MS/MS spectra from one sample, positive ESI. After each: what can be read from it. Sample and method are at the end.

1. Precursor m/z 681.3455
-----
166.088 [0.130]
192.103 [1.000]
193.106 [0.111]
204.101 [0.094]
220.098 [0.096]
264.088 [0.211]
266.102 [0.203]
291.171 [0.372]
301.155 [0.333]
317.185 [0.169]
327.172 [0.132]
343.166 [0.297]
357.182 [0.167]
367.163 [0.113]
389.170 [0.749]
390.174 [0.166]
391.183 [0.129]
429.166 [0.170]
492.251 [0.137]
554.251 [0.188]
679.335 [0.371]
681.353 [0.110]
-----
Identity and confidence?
Main product ions: 343.166 C19H23N2O4+, 301.155 C17H21N2O3+, 291.171 C16H23N2O3+, 266.102 C13H16NO5+, 264.088 C13H14NO5+, 192.103 C11H14NO2+. Ion formula probably C36H49N4O9+. (p = 0.57). Eluted at 244 s.

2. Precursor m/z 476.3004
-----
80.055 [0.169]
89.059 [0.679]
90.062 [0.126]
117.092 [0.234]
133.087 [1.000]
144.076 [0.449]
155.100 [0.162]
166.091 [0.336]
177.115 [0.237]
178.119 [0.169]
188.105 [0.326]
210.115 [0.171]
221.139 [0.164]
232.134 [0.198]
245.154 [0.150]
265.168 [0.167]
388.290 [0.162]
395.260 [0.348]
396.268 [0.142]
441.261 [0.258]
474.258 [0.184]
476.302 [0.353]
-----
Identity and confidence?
Ion formula probably C27H42NO6+. A better scan would help confirm this. Eluted at 224 s.

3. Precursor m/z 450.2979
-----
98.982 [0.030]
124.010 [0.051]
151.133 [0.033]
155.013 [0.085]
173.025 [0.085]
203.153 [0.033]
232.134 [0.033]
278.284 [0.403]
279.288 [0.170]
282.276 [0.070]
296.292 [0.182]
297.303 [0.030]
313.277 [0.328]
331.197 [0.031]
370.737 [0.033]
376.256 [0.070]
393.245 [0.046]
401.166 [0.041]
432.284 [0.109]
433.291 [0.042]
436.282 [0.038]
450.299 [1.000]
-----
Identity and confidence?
Fragments: 436.282 C21H43NO6P+, 278.284 C19H36N+, 232.134 C14H18NO2+. Ion formula probably C22H45NO6P+. Eluted at 350 s.

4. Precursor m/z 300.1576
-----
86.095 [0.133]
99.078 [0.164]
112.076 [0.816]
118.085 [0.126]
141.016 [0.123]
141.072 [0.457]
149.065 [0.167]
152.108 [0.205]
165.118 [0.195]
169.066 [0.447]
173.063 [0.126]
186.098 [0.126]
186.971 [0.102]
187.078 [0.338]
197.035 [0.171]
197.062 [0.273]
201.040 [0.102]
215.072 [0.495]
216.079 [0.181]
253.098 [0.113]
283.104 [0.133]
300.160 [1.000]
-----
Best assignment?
Fragments with one fitting formula: 152.108 C9H14NO+, 112.076 C6H10NO+. No formula scored well. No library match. Eluted at 272 s.

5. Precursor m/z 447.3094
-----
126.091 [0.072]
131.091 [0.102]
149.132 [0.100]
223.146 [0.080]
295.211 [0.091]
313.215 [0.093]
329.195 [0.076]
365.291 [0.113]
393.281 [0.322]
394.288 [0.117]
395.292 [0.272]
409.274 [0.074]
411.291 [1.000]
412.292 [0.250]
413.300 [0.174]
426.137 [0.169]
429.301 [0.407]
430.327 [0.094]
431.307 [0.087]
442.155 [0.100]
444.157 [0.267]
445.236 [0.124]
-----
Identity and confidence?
Precursor loses H2O to 429.301. Assigned ions: 429.301 C27H41O4+, 411.291 C27H39O3+. Ion formula probably C27H43O5+. (p = 0.69). Eluted at 312 s.
Structure candidates for C27H42O5 [M+H]+, most likely first: CC(CCC(=O)O)C1CCC2(C)C3C(=O)CC4C(C)(C)C(O)CCC4(C)C3C(=O)CC12C, p=0.19; not listed, p=0.81

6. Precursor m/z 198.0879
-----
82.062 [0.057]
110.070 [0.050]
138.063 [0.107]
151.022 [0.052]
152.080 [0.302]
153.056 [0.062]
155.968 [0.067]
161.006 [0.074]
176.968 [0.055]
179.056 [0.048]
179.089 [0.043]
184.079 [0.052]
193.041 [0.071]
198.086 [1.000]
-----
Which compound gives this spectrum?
Ion formula probably C8H12N3O3+. This spectrum alone may not be enough to confirm it. Eluted at 31 s.

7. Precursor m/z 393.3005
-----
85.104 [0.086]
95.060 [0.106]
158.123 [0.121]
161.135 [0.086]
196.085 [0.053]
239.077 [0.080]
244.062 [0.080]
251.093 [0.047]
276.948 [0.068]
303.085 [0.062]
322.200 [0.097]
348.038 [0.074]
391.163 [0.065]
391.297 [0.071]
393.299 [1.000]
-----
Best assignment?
Ion formula probably C22H42NaO4+. Another ion of the same compound would help confirm this. Eluted at 465 s.

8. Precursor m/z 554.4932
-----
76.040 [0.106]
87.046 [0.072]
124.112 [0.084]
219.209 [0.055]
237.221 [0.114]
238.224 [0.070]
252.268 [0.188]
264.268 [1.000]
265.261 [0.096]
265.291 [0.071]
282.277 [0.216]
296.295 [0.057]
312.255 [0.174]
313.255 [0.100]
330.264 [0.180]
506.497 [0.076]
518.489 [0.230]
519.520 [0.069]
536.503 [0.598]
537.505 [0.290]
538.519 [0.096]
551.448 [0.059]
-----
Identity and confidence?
Fragments with one fitting formula: 124.112 C8H14N+, 76.040 C2H6NO2+. No formula scored well. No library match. Eluted at 573 s.

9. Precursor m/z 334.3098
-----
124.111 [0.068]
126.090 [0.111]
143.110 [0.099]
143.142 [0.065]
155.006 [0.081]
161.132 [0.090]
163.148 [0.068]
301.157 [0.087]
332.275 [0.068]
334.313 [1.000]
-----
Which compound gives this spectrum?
Ion formula probably C22H40NO+. A better scan would help confirm this. Eluted at 496 s.

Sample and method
Source: Homo sapiens
MS platform: maXis
Study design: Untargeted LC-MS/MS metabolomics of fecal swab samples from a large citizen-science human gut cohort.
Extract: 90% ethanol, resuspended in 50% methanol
Clinical group: unhealthy (not otherwise specified)
Material: feces
Project: AmericanGut3K dataset
